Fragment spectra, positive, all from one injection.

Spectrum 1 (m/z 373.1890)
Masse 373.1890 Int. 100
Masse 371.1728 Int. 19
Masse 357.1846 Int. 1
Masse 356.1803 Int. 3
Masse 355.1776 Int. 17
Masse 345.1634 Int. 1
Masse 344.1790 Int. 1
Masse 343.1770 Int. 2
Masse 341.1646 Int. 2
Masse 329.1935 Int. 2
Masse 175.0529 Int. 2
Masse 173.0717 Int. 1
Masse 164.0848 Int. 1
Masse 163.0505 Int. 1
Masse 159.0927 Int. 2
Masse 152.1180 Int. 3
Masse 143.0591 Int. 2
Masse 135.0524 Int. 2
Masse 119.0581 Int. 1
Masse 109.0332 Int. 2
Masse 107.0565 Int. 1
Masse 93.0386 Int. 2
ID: Precursor loses H2O to 355.1776, CH2O to 343.1770. Small ions: 152.1180 C8H14N3+. Elutes at 193 s.

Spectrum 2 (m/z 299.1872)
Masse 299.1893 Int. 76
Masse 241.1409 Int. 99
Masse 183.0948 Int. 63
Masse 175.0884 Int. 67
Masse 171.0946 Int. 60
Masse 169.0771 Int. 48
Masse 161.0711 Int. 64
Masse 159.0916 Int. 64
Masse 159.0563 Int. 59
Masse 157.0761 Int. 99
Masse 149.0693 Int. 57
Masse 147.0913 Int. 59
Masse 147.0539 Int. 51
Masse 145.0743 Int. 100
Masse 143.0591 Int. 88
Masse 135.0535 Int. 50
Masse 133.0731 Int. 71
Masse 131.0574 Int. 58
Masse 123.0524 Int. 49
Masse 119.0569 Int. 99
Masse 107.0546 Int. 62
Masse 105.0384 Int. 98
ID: Small ions: 157.0761 C10H9N2+. Elutes at 195 s.

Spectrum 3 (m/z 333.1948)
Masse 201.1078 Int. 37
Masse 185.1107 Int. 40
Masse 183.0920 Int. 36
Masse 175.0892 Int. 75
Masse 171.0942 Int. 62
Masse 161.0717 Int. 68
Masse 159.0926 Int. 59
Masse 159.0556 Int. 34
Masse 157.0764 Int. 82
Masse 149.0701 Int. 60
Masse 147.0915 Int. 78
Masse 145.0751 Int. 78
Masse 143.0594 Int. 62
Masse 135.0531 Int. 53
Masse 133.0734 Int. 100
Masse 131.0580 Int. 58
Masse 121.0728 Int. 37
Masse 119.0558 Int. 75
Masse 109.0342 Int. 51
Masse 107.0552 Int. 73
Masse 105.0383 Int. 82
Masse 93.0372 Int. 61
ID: Small ions: 157.0764 C10H9N2+. Elutes at 206 s.

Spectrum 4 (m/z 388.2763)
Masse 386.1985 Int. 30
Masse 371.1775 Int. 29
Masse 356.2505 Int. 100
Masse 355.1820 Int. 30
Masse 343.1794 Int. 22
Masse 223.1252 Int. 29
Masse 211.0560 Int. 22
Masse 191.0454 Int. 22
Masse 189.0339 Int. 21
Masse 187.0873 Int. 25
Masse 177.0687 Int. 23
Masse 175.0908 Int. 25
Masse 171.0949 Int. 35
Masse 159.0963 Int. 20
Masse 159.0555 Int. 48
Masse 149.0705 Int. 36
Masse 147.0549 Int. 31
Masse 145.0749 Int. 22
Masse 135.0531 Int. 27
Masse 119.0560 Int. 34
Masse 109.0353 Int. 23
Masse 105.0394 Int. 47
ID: Precursor loses CH4O to 356.2505. Elutes at 207 s.

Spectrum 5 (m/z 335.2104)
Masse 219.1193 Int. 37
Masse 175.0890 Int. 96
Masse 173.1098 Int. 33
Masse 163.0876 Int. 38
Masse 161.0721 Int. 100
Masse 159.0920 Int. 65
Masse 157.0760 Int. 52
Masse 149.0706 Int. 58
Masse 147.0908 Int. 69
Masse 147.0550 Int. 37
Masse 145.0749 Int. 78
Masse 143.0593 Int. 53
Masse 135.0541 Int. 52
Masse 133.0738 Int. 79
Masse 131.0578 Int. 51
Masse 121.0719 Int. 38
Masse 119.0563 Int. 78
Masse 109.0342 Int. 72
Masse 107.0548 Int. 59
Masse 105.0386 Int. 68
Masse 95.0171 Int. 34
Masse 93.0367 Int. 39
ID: Small ions: 157.0760 C10H9N2+. Elutes at 215 s.

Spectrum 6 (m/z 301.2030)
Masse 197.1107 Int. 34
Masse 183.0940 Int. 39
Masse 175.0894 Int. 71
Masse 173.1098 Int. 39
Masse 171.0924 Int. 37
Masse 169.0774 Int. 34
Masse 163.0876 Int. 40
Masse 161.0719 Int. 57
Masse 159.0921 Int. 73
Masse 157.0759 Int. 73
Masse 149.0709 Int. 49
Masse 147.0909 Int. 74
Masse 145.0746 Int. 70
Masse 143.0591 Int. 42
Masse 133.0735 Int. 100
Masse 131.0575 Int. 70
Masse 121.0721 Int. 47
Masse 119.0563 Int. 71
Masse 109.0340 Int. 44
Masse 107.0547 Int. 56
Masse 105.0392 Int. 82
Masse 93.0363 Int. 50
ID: Small ions: 157.0759 C10H9N2+. Elutes at 215 s.

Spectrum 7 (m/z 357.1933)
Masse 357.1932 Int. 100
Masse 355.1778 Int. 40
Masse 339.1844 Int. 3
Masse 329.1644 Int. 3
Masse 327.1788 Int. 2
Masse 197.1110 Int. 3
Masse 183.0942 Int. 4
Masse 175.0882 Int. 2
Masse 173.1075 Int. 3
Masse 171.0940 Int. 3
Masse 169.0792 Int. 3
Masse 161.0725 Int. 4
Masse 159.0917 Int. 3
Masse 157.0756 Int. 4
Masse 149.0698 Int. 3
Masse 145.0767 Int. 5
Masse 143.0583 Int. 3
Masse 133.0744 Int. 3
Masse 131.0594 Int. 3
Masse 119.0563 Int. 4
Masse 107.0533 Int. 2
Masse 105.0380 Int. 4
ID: Ranked ion formulas (unconfirmed): C17H30N2O4P+ 0.13. Small ions: 173.1075 C11H13N2+, 157.0756 C10H9N2+. Elutes at 217 s.

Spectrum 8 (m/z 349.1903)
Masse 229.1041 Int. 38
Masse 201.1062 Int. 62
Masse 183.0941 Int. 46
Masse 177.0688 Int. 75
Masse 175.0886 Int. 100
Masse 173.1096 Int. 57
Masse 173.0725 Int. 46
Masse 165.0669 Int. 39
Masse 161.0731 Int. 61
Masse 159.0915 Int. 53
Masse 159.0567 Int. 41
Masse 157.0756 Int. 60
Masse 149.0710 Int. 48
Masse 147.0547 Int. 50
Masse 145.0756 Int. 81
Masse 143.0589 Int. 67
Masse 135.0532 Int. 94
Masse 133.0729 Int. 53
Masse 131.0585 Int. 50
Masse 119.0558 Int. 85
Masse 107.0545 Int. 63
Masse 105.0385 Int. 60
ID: Small ions: 157.0756 C10H9N2+, 145.0756 C9H9N2+. Elutes at 217 s.

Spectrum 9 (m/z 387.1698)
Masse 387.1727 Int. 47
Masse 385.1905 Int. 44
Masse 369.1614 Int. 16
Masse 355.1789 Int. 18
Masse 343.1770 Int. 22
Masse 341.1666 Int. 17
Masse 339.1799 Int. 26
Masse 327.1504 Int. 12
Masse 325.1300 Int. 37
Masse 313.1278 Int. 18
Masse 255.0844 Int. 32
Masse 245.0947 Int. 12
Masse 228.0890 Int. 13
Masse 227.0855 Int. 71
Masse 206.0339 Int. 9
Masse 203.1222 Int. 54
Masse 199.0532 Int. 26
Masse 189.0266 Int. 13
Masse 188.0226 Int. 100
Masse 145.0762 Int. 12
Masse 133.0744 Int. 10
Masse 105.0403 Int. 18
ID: Small ions: 145.0762 C9H9N2+. Elutes at 221 s.

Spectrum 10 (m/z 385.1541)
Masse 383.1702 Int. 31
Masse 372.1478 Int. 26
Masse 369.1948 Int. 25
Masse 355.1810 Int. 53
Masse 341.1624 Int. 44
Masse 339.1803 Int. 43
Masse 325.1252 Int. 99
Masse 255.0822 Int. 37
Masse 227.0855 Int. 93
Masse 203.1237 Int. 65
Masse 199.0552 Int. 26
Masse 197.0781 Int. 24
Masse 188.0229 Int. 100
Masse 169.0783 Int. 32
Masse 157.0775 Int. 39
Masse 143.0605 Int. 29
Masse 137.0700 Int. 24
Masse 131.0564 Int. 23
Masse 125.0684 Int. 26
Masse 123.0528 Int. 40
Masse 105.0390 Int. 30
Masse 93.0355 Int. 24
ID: Precursor loses CO2 to 341.1624. Small ions: 143.0605 C9H7N2+. Elutes at 222 s.

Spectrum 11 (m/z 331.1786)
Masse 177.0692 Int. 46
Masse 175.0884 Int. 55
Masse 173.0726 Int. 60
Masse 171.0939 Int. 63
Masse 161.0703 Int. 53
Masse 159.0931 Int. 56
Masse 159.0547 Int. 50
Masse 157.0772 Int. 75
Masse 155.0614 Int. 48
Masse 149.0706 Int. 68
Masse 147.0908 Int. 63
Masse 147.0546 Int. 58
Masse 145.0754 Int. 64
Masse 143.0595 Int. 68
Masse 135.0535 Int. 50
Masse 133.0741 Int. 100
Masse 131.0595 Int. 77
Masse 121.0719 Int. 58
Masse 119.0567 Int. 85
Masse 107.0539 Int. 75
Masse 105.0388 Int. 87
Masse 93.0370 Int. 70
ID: Small ions: 145.0754 C9H9N2+. Elutes at 222 s.

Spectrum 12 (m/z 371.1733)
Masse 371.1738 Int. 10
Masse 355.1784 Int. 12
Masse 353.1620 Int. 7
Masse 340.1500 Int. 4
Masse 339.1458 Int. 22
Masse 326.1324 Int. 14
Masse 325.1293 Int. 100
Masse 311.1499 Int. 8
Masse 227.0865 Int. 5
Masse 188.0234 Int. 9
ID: Ranked ion formulas (unconfirmed): C14H28N4NaO4S+ 0.08. Precursor loses CH4O to 339.1458. Elutes at 229 s.

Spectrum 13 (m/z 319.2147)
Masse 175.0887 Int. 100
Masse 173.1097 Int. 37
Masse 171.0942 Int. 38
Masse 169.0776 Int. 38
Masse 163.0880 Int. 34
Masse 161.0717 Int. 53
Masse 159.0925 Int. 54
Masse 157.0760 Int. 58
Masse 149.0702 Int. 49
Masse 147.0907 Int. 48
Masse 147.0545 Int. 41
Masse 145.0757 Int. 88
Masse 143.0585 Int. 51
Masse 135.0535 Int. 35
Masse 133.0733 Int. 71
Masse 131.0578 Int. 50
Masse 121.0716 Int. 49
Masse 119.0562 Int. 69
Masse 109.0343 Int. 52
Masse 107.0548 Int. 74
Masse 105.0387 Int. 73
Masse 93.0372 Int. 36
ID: Small ions: 157.0760 C10H9N2+, 145.0757 C9H9N2+. Elutes at 232 s.

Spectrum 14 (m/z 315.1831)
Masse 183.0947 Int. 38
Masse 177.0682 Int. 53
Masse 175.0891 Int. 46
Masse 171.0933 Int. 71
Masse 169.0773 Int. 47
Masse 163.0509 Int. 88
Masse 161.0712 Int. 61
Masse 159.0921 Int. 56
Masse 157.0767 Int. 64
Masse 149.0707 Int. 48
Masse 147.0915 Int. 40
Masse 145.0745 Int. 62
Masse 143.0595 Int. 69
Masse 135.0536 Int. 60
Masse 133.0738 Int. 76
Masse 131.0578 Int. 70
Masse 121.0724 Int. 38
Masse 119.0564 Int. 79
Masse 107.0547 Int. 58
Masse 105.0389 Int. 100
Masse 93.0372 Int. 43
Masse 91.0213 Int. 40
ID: No confident match or formula. Elutes at 235 s.

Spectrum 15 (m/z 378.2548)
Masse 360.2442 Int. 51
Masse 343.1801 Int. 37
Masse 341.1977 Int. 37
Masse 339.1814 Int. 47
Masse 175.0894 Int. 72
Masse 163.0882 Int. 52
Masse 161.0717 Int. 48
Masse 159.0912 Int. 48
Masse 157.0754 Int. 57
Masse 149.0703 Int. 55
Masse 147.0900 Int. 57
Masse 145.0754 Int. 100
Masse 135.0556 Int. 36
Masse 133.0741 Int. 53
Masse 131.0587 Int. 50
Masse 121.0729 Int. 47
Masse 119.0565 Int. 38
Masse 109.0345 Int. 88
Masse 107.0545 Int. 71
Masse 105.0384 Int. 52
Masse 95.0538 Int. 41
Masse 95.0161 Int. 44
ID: Precursor loses H2O to 360.2442. Small ions: 157.0754 C10H9N2+. Elutes at 238 s.

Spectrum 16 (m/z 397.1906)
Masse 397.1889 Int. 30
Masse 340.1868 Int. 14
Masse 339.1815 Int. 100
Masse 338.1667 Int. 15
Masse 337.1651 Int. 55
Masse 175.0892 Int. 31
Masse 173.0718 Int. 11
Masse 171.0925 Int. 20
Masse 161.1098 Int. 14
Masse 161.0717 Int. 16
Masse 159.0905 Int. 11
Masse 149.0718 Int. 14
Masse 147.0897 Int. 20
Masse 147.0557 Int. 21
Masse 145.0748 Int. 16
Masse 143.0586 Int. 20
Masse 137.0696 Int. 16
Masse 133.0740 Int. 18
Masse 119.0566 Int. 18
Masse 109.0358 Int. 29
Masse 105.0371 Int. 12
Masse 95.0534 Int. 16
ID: No confident match or formula. Elutes at 245 s.

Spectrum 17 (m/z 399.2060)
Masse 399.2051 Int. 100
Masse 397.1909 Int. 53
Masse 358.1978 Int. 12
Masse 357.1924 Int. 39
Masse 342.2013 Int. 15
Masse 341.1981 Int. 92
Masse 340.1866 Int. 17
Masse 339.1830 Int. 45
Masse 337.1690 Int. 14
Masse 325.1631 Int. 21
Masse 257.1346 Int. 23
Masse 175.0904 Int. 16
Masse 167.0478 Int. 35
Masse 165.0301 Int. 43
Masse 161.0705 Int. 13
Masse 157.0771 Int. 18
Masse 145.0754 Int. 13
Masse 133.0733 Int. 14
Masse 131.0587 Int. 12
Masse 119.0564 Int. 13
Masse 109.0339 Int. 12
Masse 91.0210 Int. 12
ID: Precursor loses C2H4O2 to 339.1830. Elutes at 256 s.

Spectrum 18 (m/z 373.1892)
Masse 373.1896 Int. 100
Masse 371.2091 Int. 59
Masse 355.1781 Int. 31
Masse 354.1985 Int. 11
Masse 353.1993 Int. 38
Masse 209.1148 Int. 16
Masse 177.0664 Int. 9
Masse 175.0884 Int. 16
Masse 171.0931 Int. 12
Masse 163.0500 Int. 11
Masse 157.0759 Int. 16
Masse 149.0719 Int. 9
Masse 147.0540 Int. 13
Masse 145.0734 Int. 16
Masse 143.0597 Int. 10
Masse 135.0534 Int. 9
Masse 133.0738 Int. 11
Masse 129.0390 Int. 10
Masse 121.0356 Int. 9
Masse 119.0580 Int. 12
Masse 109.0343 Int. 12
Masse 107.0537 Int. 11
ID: Precursor loses H2O to 355.1781. Small ions: 157.0759 C10H9N2+. Elutes at 256 s.

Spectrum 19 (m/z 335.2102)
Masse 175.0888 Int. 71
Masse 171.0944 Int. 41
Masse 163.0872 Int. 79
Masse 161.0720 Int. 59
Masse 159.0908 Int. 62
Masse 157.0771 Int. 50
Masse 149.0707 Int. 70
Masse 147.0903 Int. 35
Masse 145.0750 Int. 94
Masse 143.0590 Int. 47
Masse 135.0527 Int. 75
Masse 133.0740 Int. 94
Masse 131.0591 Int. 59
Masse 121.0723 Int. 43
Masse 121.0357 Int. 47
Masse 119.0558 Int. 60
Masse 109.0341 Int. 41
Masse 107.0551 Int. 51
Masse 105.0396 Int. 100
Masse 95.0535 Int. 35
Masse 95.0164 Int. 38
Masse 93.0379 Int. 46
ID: Not annotated. Elutes at 257 s.

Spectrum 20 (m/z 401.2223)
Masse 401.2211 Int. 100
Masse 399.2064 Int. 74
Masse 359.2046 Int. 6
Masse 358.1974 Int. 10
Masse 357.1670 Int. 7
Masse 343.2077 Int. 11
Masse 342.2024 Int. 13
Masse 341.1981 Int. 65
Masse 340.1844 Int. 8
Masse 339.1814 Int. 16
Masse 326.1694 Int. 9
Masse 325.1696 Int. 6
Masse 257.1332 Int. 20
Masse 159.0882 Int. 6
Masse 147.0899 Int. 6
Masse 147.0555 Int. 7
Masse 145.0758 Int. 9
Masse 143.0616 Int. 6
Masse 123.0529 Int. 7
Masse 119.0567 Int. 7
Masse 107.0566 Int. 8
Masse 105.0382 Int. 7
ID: Small ions: 145.0758 C9H9N2+. Elutes at 257 s.

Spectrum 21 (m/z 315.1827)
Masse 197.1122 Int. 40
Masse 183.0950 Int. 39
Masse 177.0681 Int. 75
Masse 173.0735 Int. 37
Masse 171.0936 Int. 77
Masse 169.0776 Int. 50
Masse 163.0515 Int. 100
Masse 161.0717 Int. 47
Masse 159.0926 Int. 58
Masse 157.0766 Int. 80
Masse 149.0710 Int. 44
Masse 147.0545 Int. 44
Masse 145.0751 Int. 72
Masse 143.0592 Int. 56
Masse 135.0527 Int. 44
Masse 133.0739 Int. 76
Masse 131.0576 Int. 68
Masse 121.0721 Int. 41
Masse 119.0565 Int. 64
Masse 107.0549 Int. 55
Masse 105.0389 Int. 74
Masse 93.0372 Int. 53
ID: Small ions: 157.0766 C10H9N2+. Elutes at 258 s.

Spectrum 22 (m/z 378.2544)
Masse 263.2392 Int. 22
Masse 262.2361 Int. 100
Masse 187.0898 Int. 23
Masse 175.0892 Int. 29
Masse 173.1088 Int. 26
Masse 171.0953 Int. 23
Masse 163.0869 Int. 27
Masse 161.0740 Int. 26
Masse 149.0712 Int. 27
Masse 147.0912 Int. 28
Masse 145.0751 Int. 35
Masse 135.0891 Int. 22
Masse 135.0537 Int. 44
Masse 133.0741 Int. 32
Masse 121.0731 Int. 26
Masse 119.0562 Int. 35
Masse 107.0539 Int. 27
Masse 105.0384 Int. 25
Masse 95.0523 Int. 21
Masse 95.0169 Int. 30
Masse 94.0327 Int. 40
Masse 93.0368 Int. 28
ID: No confident match or formula. Elutes at 260 s.

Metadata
Organism or sample type: Sarcophyton glaucum
Acquired on: maXis
Study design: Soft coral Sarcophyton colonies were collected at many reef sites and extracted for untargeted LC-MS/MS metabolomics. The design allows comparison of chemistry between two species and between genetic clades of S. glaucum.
Material: soft coral tissue, dried
Method: C18 reverse phase, ESI positive, maXis
Latitude and longitude as deposited: 7.27 N, 134.53 E
Genotype: clade D
Extract: dichloromethane-methanol (1:1)
Data set: Sarcophyton coral samples from Palau
Keywords: coral
Repository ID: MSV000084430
